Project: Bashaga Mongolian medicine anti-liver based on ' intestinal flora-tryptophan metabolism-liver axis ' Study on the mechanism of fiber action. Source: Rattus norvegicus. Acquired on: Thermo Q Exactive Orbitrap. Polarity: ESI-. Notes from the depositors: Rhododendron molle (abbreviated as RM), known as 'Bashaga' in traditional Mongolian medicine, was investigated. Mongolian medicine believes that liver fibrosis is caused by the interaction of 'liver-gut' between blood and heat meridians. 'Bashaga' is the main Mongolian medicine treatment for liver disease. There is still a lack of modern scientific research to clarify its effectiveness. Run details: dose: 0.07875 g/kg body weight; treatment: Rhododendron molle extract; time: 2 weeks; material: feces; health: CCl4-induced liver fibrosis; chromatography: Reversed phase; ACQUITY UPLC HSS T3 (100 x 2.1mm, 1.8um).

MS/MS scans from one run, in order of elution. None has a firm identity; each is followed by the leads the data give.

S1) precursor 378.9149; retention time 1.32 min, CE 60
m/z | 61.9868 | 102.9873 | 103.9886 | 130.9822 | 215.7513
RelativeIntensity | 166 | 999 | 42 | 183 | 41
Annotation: Reads as inorganic or metal-containing ion.

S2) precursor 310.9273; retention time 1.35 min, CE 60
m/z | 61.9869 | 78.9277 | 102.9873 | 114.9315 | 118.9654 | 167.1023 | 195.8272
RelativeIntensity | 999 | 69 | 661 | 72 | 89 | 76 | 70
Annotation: Reads as inorganic or metal-containing ion. A better scan would help confirm this.

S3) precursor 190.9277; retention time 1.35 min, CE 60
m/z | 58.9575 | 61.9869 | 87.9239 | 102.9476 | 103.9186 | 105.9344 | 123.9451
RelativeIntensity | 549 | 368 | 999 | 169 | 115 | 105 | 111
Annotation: Reads as inorganic or metal-containing ion.

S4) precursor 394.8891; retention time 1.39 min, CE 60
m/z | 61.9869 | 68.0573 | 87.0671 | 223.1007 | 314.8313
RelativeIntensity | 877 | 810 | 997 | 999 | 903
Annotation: Reads as inorganic or metal-containing ion. A better scan would help confirm this.

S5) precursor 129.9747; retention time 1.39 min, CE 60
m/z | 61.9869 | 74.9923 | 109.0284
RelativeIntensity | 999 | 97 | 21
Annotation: Reads as inorganic or metal-containing ion.

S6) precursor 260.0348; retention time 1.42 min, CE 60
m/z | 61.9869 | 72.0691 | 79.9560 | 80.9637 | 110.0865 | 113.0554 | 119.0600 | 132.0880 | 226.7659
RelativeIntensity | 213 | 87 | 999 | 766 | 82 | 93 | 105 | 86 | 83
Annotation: Reads as inorganic or metal-containing ion.

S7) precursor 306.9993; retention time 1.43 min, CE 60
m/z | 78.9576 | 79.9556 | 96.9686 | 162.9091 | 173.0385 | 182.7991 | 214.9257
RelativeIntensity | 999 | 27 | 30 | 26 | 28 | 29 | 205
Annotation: Tentative composition C6H13O10P2-.

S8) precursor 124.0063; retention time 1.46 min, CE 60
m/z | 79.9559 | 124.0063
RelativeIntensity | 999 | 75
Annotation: Reads as inorganic or metal-containing ion. A better scan would help confirm this.

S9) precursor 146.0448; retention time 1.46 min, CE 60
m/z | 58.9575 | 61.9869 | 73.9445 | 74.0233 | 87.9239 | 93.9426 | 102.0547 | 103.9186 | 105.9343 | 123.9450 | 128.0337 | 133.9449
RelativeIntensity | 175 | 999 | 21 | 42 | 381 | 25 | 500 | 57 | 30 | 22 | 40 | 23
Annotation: Tentative composition C5H8NO4-.

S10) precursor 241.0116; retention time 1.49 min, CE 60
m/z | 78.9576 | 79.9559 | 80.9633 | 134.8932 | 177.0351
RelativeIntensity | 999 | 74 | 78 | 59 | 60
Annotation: Reads as inorganic or metal-containing ion.

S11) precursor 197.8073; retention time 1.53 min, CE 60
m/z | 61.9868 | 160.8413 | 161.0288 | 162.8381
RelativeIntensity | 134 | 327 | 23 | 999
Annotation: Reads as inorganic or metal-containing ion. A better scan would help confirm this.

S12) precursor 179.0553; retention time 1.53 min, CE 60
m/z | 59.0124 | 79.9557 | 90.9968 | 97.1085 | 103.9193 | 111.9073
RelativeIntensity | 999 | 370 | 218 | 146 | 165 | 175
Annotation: Reads as inorganic or metal-containing ion. A better scan would help confirm this.

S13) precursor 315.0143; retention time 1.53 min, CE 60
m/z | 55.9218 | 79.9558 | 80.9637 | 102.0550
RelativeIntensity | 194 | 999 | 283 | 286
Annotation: Reads as inorganic or metal-containing ion.

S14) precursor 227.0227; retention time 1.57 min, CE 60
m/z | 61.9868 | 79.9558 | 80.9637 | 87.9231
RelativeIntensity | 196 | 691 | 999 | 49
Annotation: Reads as inorganic or metal-containing ion.

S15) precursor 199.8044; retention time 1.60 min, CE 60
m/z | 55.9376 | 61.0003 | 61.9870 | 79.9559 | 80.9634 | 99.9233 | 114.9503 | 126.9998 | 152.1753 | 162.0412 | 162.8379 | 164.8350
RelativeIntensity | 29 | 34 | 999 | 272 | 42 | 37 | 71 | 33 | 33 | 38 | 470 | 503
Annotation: Reads as inorganic or metal-containing ion.

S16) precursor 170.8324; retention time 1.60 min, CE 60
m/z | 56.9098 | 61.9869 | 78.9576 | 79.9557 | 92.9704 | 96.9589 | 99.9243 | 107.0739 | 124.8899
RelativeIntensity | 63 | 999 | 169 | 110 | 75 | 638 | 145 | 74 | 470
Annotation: Reads as inorganic or metal-containing ion.

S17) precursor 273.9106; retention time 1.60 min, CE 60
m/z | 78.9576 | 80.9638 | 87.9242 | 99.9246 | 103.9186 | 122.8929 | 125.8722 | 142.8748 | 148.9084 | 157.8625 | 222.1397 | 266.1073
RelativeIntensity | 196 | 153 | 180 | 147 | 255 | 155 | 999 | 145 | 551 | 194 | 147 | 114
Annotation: Reads as inorganic or metal-containing ion.

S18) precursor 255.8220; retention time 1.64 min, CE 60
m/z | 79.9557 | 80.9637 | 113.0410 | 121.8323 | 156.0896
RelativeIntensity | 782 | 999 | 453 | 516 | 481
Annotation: Reads as inorganic or metal-containing ion. The spectrum may be mixed.

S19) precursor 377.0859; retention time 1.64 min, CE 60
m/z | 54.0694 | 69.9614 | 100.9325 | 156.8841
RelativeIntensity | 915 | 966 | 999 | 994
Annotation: Tentative composition C12H22ClO11-. Another ion of the same compound would help confirm this. Some main peaks are unassigned, so the spectrum may be mixed.
